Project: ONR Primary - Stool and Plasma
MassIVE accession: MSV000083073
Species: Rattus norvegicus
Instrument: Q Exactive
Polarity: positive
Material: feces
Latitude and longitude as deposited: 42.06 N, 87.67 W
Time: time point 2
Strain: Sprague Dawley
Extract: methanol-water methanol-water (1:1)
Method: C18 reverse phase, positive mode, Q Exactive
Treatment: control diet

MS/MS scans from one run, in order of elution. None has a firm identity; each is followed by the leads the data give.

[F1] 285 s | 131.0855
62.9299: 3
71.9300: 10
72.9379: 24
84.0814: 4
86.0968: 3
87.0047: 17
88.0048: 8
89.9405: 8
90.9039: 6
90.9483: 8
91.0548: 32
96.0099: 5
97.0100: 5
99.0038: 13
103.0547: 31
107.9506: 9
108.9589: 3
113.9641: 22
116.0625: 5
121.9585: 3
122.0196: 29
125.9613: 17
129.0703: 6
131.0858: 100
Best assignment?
Precursor loses C2H4 to 103.0547. Low-mass fragments fit 129.0703 C10H9+, 103.0547 C8H7+, 91.0548 C7H7+.

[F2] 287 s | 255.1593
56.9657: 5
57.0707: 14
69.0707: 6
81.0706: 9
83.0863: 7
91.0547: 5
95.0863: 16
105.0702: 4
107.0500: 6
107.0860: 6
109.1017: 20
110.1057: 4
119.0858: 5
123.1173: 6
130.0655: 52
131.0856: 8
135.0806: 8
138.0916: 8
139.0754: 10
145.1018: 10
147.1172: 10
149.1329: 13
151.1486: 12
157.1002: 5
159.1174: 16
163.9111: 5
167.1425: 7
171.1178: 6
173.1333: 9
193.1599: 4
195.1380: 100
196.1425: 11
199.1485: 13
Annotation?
C14H23O4+; most likely C14H22O4 as [M+H]+. No structure assigned. This scan alone may not settle the call.
Peaks: 195.1380: C12H19O2+ | 193.1599: C13H21O+ | 173.1333: C13H17+ | 171.1178: C13H15+ | 167.1425: C11H19O+ | 159.1174: C12H15+ | 151.1486: C11H19+ | 149.1329: C11H17+ | 147.1172: C11H15+ | 145.1018: C11H13+ | 139.0754: C8H11O2+ | 135.0806: C9H11O+ | 131.0856: C10H11+ | 123.1173: C9H15+ | 119.0858: C9H11+ | 109.1017: C8H13+ | 107.0860: C8H11+ | 107.0500: C7H7O+ | 105.0702: C8H9+ | 95.0863: C7H11+ | 91.0547: C7H7+ | 83.0863: C6H11+ | 81.0706: C6H9+ | 69.0707: C5H9+ | 57.0707: C4H9+

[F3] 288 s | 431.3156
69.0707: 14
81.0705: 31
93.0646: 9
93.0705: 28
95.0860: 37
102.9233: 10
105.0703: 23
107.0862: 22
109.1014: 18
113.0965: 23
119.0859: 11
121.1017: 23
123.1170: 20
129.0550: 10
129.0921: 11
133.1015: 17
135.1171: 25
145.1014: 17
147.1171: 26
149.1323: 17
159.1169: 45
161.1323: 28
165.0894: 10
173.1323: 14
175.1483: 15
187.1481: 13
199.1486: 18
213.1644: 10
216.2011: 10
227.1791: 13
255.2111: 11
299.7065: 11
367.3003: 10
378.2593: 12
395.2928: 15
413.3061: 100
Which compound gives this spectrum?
[M+H-2H2O]+ of C27H46O6; probably CC(CCCC(CO)C(=O)O)C1CCC2C3C(O)CC4CC(O)CCC4(C)C3CC(O)C12C or a near isomer. Class: Steroids and steroid derivatives.
Candidates for C27H46O6 [M+H-2H2O]+, with the chance of each: CC(CCCC(CO)C(=O)O)C1CCC2C3C(O)CC4CC(O)CCC4(C)C3CC(O)C12C 31% | CC(CCC(O)C(C)C(=O)O)C1CCC2C3C(O)CC4CC(O)CCC4(C)C3CC(O)C12C 7% | CC(CC(O)CC(C)C1CCC2C3C(O)CC4CC(O)CCC4(C)C3CC(O)C12C)C(=O)O 4% | none of these 58%
Peaks: 413.3061: C27H41O3+ | 367.3003: C26H39O+ | 255.2111: C19H27+ | 227.1791: C17H23+ | 213.1644: C16H21+ | 199.1486: C15H19+ | 187.1481: C14H19+ | 175.1483: C13H19+ | 173.1323: C13H17+ | 161.1323: C12H17+ | 159.1169: C12H15+ | 149.1323: C11H17+ | 147.1171: C11H15+ | 145.1014: C11H13+ | 135.1171: C10H15+ | 133.1015: C10H13+ | 129.0921: C7H13O2+ | 129.0550: C6H9O3+ | 123.1170: C9H15+ | 121.1017: C9H13+ | 119.0859: C9H11+ | 113.0965: C7H13O+ | 109.1014: C8H13+ | 107.0862: C8H11+ | 105.0703: C8H9+ | 95.0860: C7H11+ | 93.0705: C7H9+ | 81.0705: C6H9+ | 69.0707: C5H9+

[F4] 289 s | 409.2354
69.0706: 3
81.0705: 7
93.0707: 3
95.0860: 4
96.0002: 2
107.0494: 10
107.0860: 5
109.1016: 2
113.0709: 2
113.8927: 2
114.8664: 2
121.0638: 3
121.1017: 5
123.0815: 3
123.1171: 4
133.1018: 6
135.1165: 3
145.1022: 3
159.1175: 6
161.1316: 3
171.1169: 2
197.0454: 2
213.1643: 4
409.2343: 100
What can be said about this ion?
Best ion formula, uncertain: C24H34NaO4+. This scan alone may not settle the call.
Peaks: 409.2343: C24H34NaO4+ (precursor) | 213.1643: C16H21+ | 171.1169: C13H15+ | 159.1175: C12H15+ | 145.1022: C11H13+ | 135.1165: C10H15+ | 133.1018: C10H13+ | 123.1171: C9H15+ | 123.0815: C8H11O+ | 121.1017: C9H13+ | 109.1016: C8H13+ | 107.0860: C8H11+ | 107.0494: C7H7O+ | 95.0860: C7H11+ | 93.0707: C7H9+ | 81.0705: C6H9+ | 69.0706: C5H9+

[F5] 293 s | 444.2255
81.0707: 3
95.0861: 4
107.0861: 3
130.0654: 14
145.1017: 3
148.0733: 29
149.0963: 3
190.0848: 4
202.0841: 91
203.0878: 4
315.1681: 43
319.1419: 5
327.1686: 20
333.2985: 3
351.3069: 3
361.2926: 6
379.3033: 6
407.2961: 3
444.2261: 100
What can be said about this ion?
Best ion formula, uncertain: C25H31N3NaO3+.
Peaks: 444.2261: C25H31N3NaO3+ (precursor) | 327.1686: C17H24N2NaO3+ | 319.1419: C18H20N2NaO2+ | 315.1681: C16H24N2NaO3+ | 202.0841: C10H13NNaO2+ | 190.0848: C9H13NNaO2+ | 148.0733: C7H11NNaO+ | 130.0654: C9H8N+ | 95.0861: C7H11+

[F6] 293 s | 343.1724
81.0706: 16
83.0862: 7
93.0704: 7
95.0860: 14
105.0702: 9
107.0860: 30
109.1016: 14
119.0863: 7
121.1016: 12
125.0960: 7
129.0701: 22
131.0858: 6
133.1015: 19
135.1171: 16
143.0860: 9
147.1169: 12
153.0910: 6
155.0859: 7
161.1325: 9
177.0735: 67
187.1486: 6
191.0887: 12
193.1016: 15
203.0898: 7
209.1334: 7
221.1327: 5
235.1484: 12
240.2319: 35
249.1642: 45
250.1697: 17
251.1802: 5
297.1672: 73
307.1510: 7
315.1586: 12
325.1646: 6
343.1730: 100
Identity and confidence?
Best ion formula, uncertain: C21H27O2S+.
Peaks: 343.1730: C21H27O2S+ (precursor) | 297.1672: C20H25S+ | 251.1802: C19H23+ | 249.1642: C19H21+ | 235.1484: C18H19+ | 221.1327: C17H17+ | 209.1334: C16H17+ | 203.0898: C13H15S+ | 193.1016: C15H13+ | 191.0887: C12H15S+ | 187.1486: C14H19+ | 177.0735: C11H13S+ | 161.1325: C12H17+ | 155.0859: C12H11+ | 153.0910: C9H13O2+ | 147.1169: C11H15+ | 143.0860: C11H11+ | 135.1171: C10H15+ | 133.1015: C10H13+ | 131.0858: C10H11+ | 129.0701: C10H9+ | 125.0960: C8H13O+ | 121.1016: C9H13+ | 119.0863: C9H11+ | 109.1016: C8H13+ | 107.0860: C8H11+ | 105.0702: C8H9+ | 95.0860: C7H11+ | 93.0704: C7H9+ | 83.0862: C6H11+ | 81.0706: C6H9+

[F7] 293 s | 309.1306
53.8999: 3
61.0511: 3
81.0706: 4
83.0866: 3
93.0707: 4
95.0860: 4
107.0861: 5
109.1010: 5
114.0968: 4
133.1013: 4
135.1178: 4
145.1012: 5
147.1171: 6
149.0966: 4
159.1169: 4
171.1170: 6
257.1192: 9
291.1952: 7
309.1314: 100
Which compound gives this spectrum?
Best ion formula, uncertain: C12H17N6O4+. The call may need more than this one scan.
Candidates for C12H16N6O4 [M+H]+, with the chance of each: CNC(=O)C1OC(n2cnc3c(NC)ncnc32)C(O)C1O 19% | none of these 81%
Peaks: 309.1314: C12H17N6O4+ (precursor) | 109.1010: C8H13+ | 107.0861: C8H11+ | 95.0860: C7H11+ | 93.0707: C7H9+ | 83.0866: C6H11+ | 81.0706: C6H9+

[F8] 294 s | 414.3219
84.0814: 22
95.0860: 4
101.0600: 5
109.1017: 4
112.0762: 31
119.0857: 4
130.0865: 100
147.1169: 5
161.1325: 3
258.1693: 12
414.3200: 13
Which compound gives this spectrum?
Best ion formula, uncertain: C23H44NO5+. This scan alone may not settle the call.
Peaks: 414.3200: C23H44NO5+ (precursor) | 147.1169: C11H15+ | 130.0865: C6H12NO2+ | 119.0857: C9H11+ | 112.0762: C6H10NO+ | 109.1017: C8H13+ | 101.0600: C5H9O2+ | 84.0814: C5H10N+

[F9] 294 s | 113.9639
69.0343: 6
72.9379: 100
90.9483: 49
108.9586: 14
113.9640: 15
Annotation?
Probably not a sample metabolite as such: iron adduct ion, FeC2H4NO+.

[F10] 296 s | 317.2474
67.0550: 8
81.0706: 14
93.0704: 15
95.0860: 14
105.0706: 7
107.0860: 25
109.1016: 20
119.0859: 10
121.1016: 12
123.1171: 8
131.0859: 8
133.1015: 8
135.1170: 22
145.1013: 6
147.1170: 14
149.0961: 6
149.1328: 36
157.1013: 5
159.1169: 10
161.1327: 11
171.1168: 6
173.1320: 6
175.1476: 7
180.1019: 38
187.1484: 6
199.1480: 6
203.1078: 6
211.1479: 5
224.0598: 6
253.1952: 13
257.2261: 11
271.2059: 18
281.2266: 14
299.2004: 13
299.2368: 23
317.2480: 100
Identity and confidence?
Ion formula C21H33O2+; adduct and structure open.
Peaks: 317.2480: C21H33O2+ (precursor) | 299.2368: C21H31O+ | 281.2266: C21H29+ | 271.2059: C19H27O+ | 257.2261: C19H29+ | 253.1952: C19H25+ | 203.1078: C13H15O2+ | 199.1480: C15H19+ | 187.1484: C14H19+ | 175.1476: C13H19+ | 173.1320: C13H17+ | 171.1168: C13H15+ | 161.1327: C12H17+ | 159.1169: C12H15+ | 157.1013: C12H13+ | 149.1328: C11H17+ | 149.0961: C10H13O+ | 147.1170: C11H15+ | 145.1013: C11H13+ | 135.1170: C10H15+ | 133.1015: C10H13+ | 131.0859: C10H11+ | 123.1171: C9H15+ | 121.1016: C9H13+ | 119.0859: C9H11+ | 109.1016: C8H13+ | 107.0860: C8H11+ | 105.0706: C8H9+ | 95.0860: C7H11+ | 93.0704: C7H9+ | 81.0706: C6H9+ | 67.0550: C5H7+

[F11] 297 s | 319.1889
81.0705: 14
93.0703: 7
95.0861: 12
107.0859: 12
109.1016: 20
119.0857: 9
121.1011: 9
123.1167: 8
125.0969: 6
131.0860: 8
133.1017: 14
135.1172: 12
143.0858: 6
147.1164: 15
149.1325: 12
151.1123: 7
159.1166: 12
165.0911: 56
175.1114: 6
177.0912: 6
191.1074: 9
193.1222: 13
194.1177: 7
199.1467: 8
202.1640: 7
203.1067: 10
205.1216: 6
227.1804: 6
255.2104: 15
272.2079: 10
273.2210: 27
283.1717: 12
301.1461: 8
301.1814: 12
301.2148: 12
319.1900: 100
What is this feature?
Best ion formula, uncertain: C19H27O4+. This scan alone may not settle the call.
Peaks: 319.1900: C19H27O4+ (precursor) | 301.1814: C19H25O3+ | 227.1804: C17H23+ | 203.1067: C13H15O2+ | 193.1222: C12H17O2+ | 191.1074: C12H15O2+ | 177.0912: C11H13O2+ | 175.1114: C12H15O+ | 165.0911: C10H13O2+ | 159.1166: C12H15+ | 151.1123: C10H15O+ | 149.1325: C11H17+ | 147.1164: C11H15+ | 143.0858: C11H11+ | 135.1172: C10H15+ | 133.1017: C10H13+ | 131.0860: C10H11+ | 125.0969: C8H13O+ | 123.1167: C9H15+ | 121.1011: C9H13+ | 119.0857: C9H11+ | 109.1016: C8H13+ | 107.0859: C8H11+ | 95.0861: C7H11+ | 93.0703: C7H9+ | 81.0705: C6H9+

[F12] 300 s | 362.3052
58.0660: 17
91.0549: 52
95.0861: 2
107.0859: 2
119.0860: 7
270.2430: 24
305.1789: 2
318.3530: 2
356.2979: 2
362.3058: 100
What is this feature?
[M]+ of C23H40NO2; a weak lead is C[N+](C)(CCCCCCCCCCCCCC(=O)O)Cc1ccccc1 or something close to it.
Candidates for C23H40NO2 [M]+, with the chance of each: C[N+](C)(CCCCCCCCCCCCCC(=O)O)Cc1ccccc1 67% | none of these 33%
Peaks: 362.3058: C23H40NO2+ (precursor) | 270.2430: C16H32NO2+ | 119.0860: C9H11+ | 91.0549: C7H7+ | 58.0660: C3H8N+

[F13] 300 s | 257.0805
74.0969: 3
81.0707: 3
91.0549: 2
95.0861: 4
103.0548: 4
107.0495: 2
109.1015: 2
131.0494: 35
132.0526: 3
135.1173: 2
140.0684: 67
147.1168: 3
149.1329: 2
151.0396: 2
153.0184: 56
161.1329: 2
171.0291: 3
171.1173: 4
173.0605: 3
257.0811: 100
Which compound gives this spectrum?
Ion formula C15H13O4+; adduct and structure open.
Peaks: 257.0811: C15H13O4+ (precursor) | 173.0605: C11H9O2+ | 153.0184: C7H5O4+ | 131.0494: C9H7O+ | 103.0548: C8H7+

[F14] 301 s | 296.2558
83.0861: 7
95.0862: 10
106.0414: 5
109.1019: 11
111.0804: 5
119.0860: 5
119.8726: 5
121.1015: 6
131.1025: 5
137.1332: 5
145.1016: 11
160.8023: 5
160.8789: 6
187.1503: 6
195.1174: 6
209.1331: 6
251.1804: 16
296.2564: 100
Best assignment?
Ion formula C16H35NNaO2+; adduct and structure open. Another ion of the same compound would help confirm this.

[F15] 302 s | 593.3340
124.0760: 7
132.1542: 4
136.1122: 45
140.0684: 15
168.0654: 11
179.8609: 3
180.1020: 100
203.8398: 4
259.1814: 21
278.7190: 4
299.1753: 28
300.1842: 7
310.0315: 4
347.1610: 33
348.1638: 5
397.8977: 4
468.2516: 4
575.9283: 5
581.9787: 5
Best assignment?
Tentatively Urobilinogen, CCC1=C(C)C(Cc2[nH]c(Cc3[nH]c(CC4NC(=O)C(C)=C4CC)c(C)c3CCC(=O)O)c(CCC(=O)O)c2C)NC1=O (C33H44N4O6, [M+H]+). Class: Tetrapyrroles and derivatives.
Candidates for C33H44N4O6 [M+H]+, with the chance of each: Urobilinogen, CCC1=C(C)C(Cc2[nH]c(Cc3[nH]c(CC4NC(=O)C(C)=C4CC)c(C)c3CCC(=O)O)c(CCC(=O)O)c2C)NC1=O 60% | CCC1=C(C)C(Cc2[nH]c(Cc3[nH]c(CC4NC(=O)C(CC)=C4C)c(C)c3CCC(=O)O)c(CCC(=O)O)c2C)NC1=O 8% | none of these 32%
Peaks: 347.1610: C18H23N2O5+ | 299.1753: C18H23N2O2+ | 259.1814: C16H23N2O+ | 180.1020: C10H14NO2+ | 168.0654: C8H10NO3+ | 136.1122: C9H14N+ | 124.0760: C7H10NO+

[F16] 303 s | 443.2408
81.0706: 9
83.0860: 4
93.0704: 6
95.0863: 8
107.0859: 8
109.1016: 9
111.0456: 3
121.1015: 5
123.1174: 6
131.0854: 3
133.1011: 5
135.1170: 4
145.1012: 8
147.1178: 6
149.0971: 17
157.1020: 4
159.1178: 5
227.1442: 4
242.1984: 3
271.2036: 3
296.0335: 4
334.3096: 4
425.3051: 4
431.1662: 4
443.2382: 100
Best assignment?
Low-mass fragments fit 157.1020 C12H13+, 145.1012 C11H13+, 135.1170 C10H15+, 133.1011 C10H13+, 131.0854 C10H11+, 123.1174 C9H15+, 121.1015 C9H13+, 109.1016 C8H13+, 107.0859 C8H11+, 93.0704 C7H9+, 83.0860 C6H11+.
